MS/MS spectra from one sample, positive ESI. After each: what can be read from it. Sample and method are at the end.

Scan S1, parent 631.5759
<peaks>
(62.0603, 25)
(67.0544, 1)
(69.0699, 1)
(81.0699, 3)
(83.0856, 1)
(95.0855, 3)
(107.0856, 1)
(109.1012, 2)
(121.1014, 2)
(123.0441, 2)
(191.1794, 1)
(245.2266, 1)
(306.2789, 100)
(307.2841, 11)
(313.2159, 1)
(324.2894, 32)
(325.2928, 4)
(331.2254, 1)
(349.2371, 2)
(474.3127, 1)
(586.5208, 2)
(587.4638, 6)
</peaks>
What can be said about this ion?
Candidate ion formulas, none certain: C40H75N2O3+ (76% of fragment height). Fragments with one fitting formula: 62.0603 C2H8NO+. RT = 10.8 min

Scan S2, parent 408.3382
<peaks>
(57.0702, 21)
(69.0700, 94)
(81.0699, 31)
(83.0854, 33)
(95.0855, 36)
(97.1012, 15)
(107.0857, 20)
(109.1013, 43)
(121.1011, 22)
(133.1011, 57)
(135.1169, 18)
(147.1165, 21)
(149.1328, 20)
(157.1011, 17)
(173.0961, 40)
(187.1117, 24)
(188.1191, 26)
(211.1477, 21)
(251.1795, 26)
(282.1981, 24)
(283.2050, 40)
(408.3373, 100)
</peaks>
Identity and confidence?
Fragments with one fitting formula: 157.1011 C12H13+, 149.1328 C11H17+, 147.1165 C11H15+, 135.1169 C10H15+, 133.1011 C10H13+, 109.1013 C8H13+, 107.0857 C8H11+, 97.1012 C7H13+, 95.0855 C7H11+, 83.0854 C6H11+, 81.0699 C6H9+, 69.0700 C5H9+, 57.0702 C4H9+. RT = 10.8 min

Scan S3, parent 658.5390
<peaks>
(73.0761, 26)
(74.0965, 23)
(81.0699, 44) = C6H9+
(95.0855, 44) = C7H11+
(107.0856, 28) = C8H11+
(109.1012, 33) = C8H13+
(119.0857, 13) = C9H11+
(121.1013, 27)
(123.0440, 52) = C7H7O2+
(135.1168, 25) = C10H15+
(185.0963, 13) = C13H13O+
(191.1795, 32) = C14H23+
(203.1072, 13) = C13H15O2+
(221.1168, 19) = C13H17O3+
(295.2054, 18) = C21H27O+
(313.2161, 28) = C21H29O2+
(331.2265, 29) = C21H31O3+
(349.2373, 45) = C21H33O4+
(473.4353, 18) = C32H57O2+
(595.4725, 19) = C39H63O4+
(613.4818, 100) = C39H65O5+
(614.4850, 27)
</peaks>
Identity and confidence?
Tentative composition C41H72NO5+. (p = 0.56). RT = 10.8 min

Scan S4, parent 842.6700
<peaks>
(60.0447, 100) = C2H6NO+
(67.0544, 17) = C5H7+
(69.0700, 14) = C5H9+
(81.0699, 26) = C6H9+
(83.0855, 16) = C6H11+
(93.0699, 11) = C7H9+
(95.0855, 31) = C7H11+
(97.1012, 11) = C7H13+
(109.1011, 18) = C8H13+
(119.0856, 14) = C9H11+
(121.1013, 11)
(133.1012, 13) = C10H13+
(245.2263, 10) = C18H29+
(250.2531, 10) = C17H32N+
(262.2529, 86) = C18H32N+
(263.2333, 11)
(280.2636, 69) = C18H34NO+
(298.2739, 29) = C18H36NO2+
(644.5966, 15) = C42H78NO3+
(662.6073, 77) = C42H80NO4+
(663.6119, 23)
(680.6175, 25) = C42H82NO5+
</peaks>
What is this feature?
Likely the lipid HexCer 42:2;O4 (C48H91NO10, [M+H]+). (p = 0.72). RT = 10.8 min

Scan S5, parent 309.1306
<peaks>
(57.0702, 1) = C4H9+
(59.0494, 3) = C3H7O+
(67.0543, 3) = C5H7+
(69.0700, 3) = C5H9+
(69.9736, 2)
(69.9774, 1)
(81.0699, 4) = C6H9+
(83.0855, 1) = C6H11+
(93.0700, 1) = C7H9+
(95.0855, 3) = C7H11+
(97.1012, 2) = C7H13+
(98.0600, 1)
(107.0855, 1) = C8H11+
(109.1013, 1) = C8H13+
(121.1009, 1)
(136.0621, 1)
(147.1166, 1) = C11H15+
(161.1325, 1) = C12H17+
(193.1233, 1) = C12H17O2+
(291.1951, 2)
(292.2274, 3)
(309.1307, 100) = C14H22NaO6+ (precursor)
</peaks>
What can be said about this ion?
Likely formula C14H22O6 ([M+Na]+, ion C14H22NaO6+). (p = 0.74). RT = 10.8 min

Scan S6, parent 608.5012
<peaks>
(58.0654, 1)
(100.1122, 1)
(114.0551, 2) = C5H8NO2+
(157.0972, 1)
(163.0365, 4) = C7H8NaO3+
(175.1078, 1)
(194.1177, 3) = C11H16NO2+
(271.1660, 1)
(303.2300, 1) = C18H32NaO2+
(306.2793, 2) = C20H36NO+
(328.2605, 4) = C20H35NNaO+
(368.2541, 1)
(453.3066, 2)
(454.3102, 1)
(469.4015, 18) = C30H54NaO2+
(481.3010, 2)
(608.5012, 100) = C38H67NNaO3+ (precursor)
</peaks>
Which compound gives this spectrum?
Tentative composition C38H67NNaO3+. (p = 0.61). RT = 10.8 min.
Chance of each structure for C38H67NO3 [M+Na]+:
CCCCCC=CCC=CCCCCCCCC(=O)NCCOC(=O)CCCCCCCC=CCC=CCCCCC (in silico) (16%)
something else (84%)

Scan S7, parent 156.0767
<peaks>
(58.0654, 37) = C3H8N+
(67.0544, 17) = C5H7+
(69.0448, 53) = C3H5N2+
(69.0700, 18) = C5H9+
(70.0652, 18) = C4H8N+
(72.0808, 17) = C4H10N+
(83.0855, 12)
(85.0760, 14) = C4H9N2+
(86.0965, 18)
(97.0649, 17)
(97.0761, 31) = C5H9N2+
(98.0475, 57)
(98.0965, 23)
(110.0714, 100) = C5H8N3+ histidine immonium
(111.0917, 23)
(112.0871, 22) = C5H10N3+
(113.1074, 12)
(114.0913, 36)
(114.1025, 36)
(128.1071, 22)
(138.1025, 27)
(139.0745, 46) = C6H9N3O+•
</peaks>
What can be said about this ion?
Likely histidine, NC(Cc1c[nH]cn1)C(=O)O (C6H9N3O2, [M+H]+). (p = 0.74). RT = 10.8 min.
Chance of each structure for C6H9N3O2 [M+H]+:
histidine, NC(Cc1c[nH]cn1)C(=O)O (74%)
something else (26%)

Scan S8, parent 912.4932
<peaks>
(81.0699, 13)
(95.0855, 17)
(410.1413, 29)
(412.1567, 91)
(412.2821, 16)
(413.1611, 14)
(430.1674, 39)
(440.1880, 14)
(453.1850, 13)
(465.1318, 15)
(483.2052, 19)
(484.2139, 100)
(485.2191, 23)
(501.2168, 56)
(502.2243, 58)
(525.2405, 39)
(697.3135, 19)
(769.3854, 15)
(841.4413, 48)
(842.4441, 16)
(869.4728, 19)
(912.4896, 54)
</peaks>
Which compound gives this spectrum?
Fragments with one fitting formula: 95.0855 C7H11+, 81.0699 C6H9+. RT = 10.9 min

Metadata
Organism: Alternaria
Instrument: Q Exactive
Extract: ethyl acetate
Time: 3 weeks
Material: fungal culture extract
Method: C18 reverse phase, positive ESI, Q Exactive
Study: Chemical and Genetic Fungal Diversity
Keywords: LCMS, ALTERNARIA
